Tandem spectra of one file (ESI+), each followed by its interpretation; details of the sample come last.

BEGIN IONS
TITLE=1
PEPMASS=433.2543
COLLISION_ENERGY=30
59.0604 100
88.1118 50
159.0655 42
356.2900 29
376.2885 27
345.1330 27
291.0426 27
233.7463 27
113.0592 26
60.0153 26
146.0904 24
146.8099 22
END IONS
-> Small ions: 113.0592 C6H9O2+, 88.1118 C5H14N+, 59.0604 C2H7N2+. No formula scored well. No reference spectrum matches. The spectrum may be mixed. RT = 296 s

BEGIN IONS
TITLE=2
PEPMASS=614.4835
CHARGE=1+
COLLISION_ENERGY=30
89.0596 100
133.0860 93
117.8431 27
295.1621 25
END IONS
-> Ion formula probably C31H68NO10+. RT = 309 s.
Peak assignments: 89.0596 C4H9O2+; 133.0860 C6H13O3+

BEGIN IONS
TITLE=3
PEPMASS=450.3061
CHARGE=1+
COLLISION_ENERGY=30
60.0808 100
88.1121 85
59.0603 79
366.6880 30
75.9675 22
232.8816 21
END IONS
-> Small ions: 88.1121 C5H14N+, 60.0808 C3H10N+, 59.0603 C2H7N2+. No formula scored well. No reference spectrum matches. The spectrum may be mixed. RT = 311 s

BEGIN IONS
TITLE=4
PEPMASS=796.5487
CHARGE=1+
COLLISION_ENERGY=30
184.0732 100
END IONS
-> Probably PC 36:5;O, C44H78NO9P, as [M+H]+. RT = 315 s.
Peak assignments: 184.0732 C5H15NO4P+

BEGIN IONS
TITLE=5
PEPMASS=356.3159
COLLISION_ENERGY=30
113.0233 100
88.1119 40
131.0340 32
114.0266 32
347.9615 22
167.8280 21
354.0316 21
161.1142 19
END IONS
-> Small ions: 131.0340 C5H7O4+, 113.0233 C5H5O3+, 88.1119 C5H14N+. No formula scored well. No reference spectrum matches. The spectrum may be mixed. RT = 316 s

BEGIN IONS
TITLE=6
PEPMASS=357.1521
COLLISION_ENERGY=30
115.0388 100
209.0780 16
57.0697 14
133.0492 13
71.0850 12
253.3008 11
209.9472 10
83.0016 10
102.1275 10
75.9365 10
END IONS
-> Small ions: 133.0492 C5H9O4+, 115.0388 C5H7O3+, 102.1275 C6H16N+, 71.0850 C5H11+, 57.0697 C4H9+. No formula scored well. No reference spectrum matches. RT = 323 s

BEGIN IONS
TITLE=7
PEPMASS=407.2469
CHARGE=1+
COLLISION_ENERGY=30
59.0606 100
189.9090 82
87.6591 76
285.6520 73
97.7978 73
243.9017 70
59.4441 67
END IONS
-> Ion formula probably C19H36NO8+. What was isolated is the M+1 isotope of that ion. The spectrum may be mixed. RT = 343 s

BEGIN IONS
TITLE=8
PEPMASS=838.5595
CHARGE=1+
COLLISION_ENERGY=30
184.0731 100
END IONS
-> Ion formula probably C46H81NO10P+. Class: Glycerophospholipids. RT = 344 s.
Peak assignments: 184.0731 C5H15NO4P+

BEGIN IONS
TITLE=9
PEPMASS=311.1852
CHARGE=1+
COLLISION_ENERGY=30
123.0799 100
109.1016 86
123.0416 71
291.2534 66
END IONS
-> Ion formula probably C17H27O5+. This spectrum alone may not be enough to confirm it. The spectrum may be mixed. RT = 350 s.
Peak assignments: 109.1016 C8H13+; 123.0799 C8H11O+ (loss of C9H16O4)
Ranked candidates for C17H26O5 [M+H]+: CC(C)COC(=O)C1=C(C(=O)OCC(C)C)C2(C)CCC1O2 (8%); dibutyl 3-oxatricyclo[3.2.1.02,4]octane-6,7-dicarboxylate, CCCCOC(=O)C1C2CC(C3OC23)C1C(=O)OCCCC (4%); none of these (88%)

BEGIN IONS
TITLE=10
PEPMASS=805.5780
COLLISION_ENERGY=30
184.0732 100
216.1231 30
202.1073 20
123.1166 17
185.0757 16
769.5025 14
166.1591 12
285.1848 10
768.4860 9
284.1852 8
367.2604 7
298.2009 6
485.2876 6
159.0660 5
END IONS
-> Small ions: 166.1591 C11H20N+, 123.1166 C9H15+. No formula scored well. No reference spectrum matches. The spectrum may be mixed. RT = 357 s

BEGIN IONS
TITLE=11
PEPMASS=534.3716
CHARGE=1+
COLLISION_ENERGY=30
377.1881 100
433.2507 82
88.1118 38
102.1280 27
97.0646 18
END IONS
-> Small ions: 102.1280 C6H16N+, 97.0646 C6H9O+, 88.1118 C5H14N+. No formula scored well. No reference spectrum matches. The spectrum may be mixed. RT = 360 s

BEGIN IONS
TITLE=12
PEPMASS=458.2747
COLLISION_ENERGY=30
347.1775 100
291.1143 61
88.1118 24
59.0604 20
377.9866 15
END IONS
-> Small ions: 88.1118 C5H14N+, 59.0604 C2H7N2+. No formula scored well. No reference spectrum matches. The spectrum may be mixed. RT = 364 s

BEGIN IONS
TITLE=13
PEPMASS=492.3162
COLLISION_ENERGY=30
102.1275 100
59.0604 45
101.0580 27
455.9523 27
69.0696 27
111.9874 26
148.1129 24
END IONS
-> Small ions: 102.1275 C6H16N+, 69.0696 C5H9+, 59.0604 C2H7N2+. No formula scored well. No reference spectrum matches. The spectrum may be mixed. RT = 373 s

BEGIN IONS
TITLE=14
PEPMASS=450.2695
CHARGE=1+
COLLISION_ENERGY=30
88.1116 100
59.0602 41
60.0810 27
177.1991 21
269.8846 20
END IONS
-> Small ions: 88.1116 C5H14N+, 60.0810 C3H10N+, 59.0602 C2H7N2+. No formula scored well. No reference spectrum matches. The spectrum may be mixed. RT = 408 s

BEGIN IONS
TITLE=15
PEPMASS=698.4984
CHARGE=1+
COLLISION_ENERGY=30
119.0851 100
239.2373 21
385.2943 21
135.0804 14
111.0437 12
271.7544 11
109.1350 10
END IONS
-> Candidate ion formulas, none certain: C42H68NO7+ (score 0.76, explains 66%). The first would be C42H67NO7 as [M+H]+. Assuming C42H68NO7+: peaks explained: 385.2943 C22H41O5+, 239.2373 C16H31O+, 135.0804 C9H11O+, 119.0851 C9H11+, 111.0437 C6H7O2+. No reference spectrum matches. RT = 423 s

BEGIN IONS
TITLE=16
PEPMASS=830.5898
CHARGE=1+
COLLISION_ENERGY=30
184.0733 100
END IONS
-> Ion formula probably C45H85NO10P+. RT = 423 s.
Peak assignments: 184.0733 C5H15NO4P+

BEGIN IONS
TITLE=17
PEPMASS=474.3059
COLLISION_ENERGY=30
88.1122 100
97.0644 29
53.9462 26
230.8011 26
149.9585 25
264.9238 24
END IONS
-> Small ions: 97.0644 C6H9O+, 88.1122 C5H14N+. No formula scored well. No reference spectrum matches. The spectrum may be mixed. RT = 428 s

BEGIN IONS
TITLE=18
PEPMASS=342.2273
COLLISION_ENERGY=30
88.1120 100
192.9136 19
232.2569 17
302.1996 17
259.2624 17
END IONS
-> Ion formula probably C18H32NO5+. Another ion of the same compound would help confirm this. The spectrum may be mixed. RT = 428 s.
Peak assignments: 88.1120 C5H14N+

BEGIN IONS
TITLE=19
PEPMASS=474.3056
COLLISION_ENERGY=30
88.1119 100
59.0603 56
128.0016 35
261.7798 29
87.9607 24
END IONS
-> Small ions: 88.1119 C5H14N+, 59.0603 C2H7N2+. No formula scored well. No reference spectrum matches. The spectrum may be mixed. RT = 454 s

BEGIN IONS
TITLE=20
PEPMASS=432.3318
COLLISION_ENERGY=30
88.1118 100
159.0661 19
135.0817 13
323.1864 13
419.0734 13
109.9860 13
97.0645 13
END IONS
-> Small ions: 159.0661 C8H7N4+, 97.0645 C6H9O+, 88.1118 C5H14N+. Candidate ion formulas, none certain: C23H46NO6+ (score 0.36, explains 42%). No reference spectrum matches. The spectrum may be mixed. RT = 464 s

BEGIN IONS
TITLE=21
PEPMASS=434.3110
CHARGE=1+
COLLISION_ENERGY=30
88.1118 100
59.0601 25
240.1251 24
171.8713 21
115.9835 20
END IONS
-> Small ions: 88.1118 C5H14N+, 59.0601 C2H7N2+. No formula scored well. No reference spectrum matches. The spectrum may be mixed. RT = 470 s

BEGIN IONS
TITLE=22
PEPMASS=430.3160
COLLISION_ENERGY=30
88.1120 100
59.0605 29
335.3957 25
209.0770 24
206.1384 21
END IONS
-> Small ions: 88.1120 C5H14N+, 59.0605 C2H7N2+. Candidate ion formulas, none certain: C23H44NO6+ (score 0.28, explains 49%). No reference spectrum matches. The spectrum may be mixed. RT = 471 s

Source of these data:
Organism: Caenorhabditis elegans
MS platform: Thermo Orbitrap ID-X Tribrid
Medium: NGM plates with OP50, 51 mM NaCl
Material: whole worms (day 1 adults)
Method: positive mode lipidomics, C18
Time: day 1 adult
Genotype: osm-8(dr170) mutant
Run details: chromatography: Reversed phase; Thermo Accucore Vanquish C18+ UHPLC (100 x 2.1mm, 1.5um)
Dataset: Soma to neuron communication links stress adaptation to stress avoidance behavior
